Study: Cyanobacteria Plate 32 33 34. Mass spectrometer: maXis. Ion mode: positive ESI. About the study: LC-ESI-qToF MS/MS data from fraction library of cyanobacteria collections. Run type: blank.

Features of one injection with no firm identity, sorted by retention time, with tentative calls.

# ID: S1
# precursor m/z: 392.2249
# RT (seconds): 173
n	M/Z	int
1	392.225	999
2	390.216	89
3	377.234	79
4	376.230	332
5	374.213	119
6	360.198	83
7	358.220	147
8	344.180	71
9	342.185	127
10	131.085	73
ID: Ion formula probably C22H34NO3S+. Another ion of the same compound would help confirm this.

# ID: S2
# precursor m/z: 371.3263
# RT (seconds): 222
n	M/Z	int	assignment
1	371.328	127	precursor
2	331.217	54
3	269.268	203
4	268.264	999	C17H34NO+
ID: Ion formula probably C21H43N2O3+.

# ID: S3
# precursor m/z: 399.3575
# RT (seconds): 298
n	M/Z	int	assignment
1	399.359	116	precursor
2	298.299	50
3	297.301	216
4	296.294	999	C19H38NO+
5	239.238	64	C16H31O+
ID: [M+H]+ of C23H46N2O3; probably pendecamaine, CCCCCCCCCCCCCCCC(=O)NCCC[N+](C)(C)CC(=O)[O-] or a near isomer.
Possible structures for C23H46N2O3 [M+H]+ (probability): pendecamaine, CCCCCCCCCCCCCCCC(=O)NCCC[N+](C)(C)CC(=O)[O-] 80%; none of these 20%

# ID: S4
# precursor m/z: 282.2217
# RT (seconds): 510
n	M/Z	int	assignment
1	282.222	999	precursor
2	211.134	62
3	210.128	96	C15H16N+
4	182.092	41
5	148.111	36	C10H14N+
6	135.099	78
7	134.096	693	C9H12N+
8	119.074	49
ID: Tentatively N-phenyl-4-(2,4,4-trimethylpentan-2-yl)aniline, CC(C)(C)CC(C)(C)c1ccc(Nc2ccccc2)cc1 (C20H27N, [M+H]+).
Possible structures for C20H27N [M+H]+ (probability): N-phenyl-4-(2,4,4-trimethylpentan-2-yl)aniline, CC(C)(C)CC(C)(C)c1ccc(Nc2ccccc2)cc1 57%; DBDPA, CC(C)(C)c1ccc(Nc2ccc(C(C)(C)C)cc2)cc1 10%; 4-(2-methylheptan-2-yl)-N-phenylaniline, CCCCCC(C)(C)c1ccc(Nc2ccccc2)cc1 6%; none of these 27%

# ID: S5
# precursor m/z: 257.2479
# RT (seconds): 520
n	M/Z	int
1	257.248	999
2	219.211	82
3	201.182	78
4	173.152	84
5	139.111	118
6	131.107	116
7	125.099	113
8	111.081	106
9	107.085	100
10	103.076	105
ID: Likely formula C16H32O2 ([M+H]+, ion C16H33O2+).

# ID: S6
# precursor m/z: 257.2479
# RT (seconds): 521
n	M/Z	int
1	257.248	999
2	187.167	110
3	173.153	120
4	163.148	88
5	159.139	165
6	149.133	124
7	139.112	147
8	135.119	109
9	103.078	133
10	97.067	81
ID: Likely formula C16H32O2 ([M+H]+, ion C16H33O2+).

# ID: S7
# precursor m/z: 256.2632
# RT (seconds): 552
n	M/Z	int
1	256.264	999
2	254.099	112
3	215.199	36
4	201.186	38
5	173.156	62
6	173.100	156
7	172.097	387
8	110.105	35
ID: Ion formula probably C16H34NO+. This scan alone may not settle the call.

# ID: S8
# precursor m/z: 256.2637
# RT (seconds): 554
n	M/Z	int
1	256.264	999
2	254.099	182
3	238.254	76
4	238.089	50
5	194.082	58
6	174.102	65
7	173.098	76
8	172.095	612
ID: Ion formula probably C16H34NO+.

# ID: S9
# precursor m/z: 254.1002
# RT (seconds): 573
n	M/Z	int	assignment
1	254.100	265	precursor
2	252.142	62
3	238.088	61
4	232.138	61
5	194.077	73
6	186.112	106	C9H16NO3+
7	173.100	177
8	172.098	999	C8H14NO3+
9	116.973	58
ID: Likely formula C10H17NO5 ([M+Na]+, ion C10H17NNaO5+). Likely class: Carboxylic acids and derivatives. This scan alone may not settle the call.
Possible structures for C10H17NO5 [M+Na]+ (probability): 2-[acetyl(2-acetyloxyethyl)amino]ethyl acetate, CC(=O)OCCN(CCOC(C)=O)C(C)=O 28%; CC(=O)OC1CN2CCC(O)C2C(O)C1O 5%; (2-acetamido-3-acetyloxy-2-methylpropyl) acetate, CC(=O)NC(C)(COC(C)=O)COC(C)=O 4%; CC(=O)OC1CCN2CC(O)C(O)C(O)C12 3%; none of these 60%

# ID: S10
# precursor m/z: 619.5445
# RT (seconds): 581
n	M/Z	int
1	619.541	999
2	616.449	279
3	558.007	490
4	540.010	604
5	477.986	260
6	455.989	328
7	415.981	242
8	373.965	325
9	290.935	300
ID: Reads as inorganic or metal-containing ion. This scan alone may not settle the call.

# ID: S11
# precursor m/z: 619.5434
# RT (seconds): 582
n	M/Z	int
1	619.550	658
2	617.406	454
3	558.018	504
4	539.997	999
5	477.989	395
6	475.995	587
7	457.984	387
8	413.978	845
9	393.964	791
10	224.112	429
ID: Reads as inorganic or metal-containing ion.

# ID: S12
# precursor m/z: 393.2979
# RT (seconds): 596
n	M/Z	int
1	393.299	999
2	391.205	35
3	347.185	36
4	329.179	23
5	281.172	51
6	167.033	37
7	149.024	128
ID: Ion formula probably C22H42NaO4+.

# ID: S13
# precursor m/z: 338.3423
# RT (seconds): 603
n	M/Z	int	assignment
1	338.343	999	precursor
2	322.315	65
3	321.316	230	C22H41O+
4	304.309	30
5	303.305	163	C22H39+
6	254.247	58	C16H32NO+
7	156.137	33	C9H18NO+
8	149.131	43
9	114.091	37	C6H12NO+
10	111.116	38	C8H15+
ID: Likely formula C22H43NO ([M+H]+, ion C22H44NO+).

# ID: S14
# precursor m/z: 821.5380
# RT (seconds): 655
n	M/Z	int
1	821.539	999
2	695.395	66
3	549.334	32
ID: Ion formula probably C46H77O12+. Another ion of the same compound would help confirm this.

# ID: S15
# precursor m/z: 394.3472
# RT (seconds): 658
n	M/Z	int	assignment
1	394.347	999	precursor
2	324.262	9
3	323.259	30	C23H33N+•
4	322.253	34	C23H32N+ from *C(C)(C)c1ccc(Nc2ccc(C(C)(C)CC(C)(C)C)cc2)cc1
5	135.099	17
6	134.097	139	C9H12N+
7	106.064	6
ID: [M+H]+ of C28H43N, probably DODPA, CC(C)(C)CC(C)(C)c1ccc(Nc2ccc(C(C)(C)CC(C)(C)C)cc2)cc1. Likely class: Benzene and substituted derivatives.
Possible structures for C28H43N [M+H]+ (probability): DODPA, CC(C)(C)CC(C)(C)c1ccc(Nc2ccc(C(C)(C)CC(C)(C)C)cc2)cc1 71%; CCCCCC(C)(C)c1ccc(Nc2ccc(C(C)(C)CCCCC)cc2)cc1 12%; CCC(C)(C)C(C)(C)c1ccc(Nc2ccc(C(C)(C)C(C)(C)CC)cc2)cc1 4%; none of these 13%

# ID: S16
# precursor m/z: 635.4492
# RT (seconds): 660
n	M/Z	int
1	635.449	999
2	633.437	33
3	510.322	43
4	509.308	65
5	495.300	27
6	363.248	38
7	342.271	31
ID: Likely formula C35H64O8 ([M+Na]+, ion C35H64NaO8+).

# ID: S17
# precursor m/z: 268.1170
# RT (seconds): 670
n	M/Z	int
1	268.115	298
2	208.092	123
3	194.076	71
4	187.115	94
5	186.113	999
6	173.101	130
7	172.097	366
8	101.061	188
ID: Candidate ion formulas, none certain: C13H18NO5+ (score 0.18, explains 48%). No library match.

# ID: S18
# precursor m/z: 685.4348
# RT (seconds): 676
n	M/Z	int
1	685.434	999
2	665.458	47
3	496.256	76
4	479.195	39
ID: Ion formula probably C42H63NaO4P+. Another ion of the same compound would help confirm this.

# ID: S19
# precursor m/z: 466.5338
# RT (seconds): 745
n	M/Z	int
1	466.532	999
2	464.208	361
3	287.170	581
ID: Ion formula probably C32H68N+. This scan alone may not settle the call.
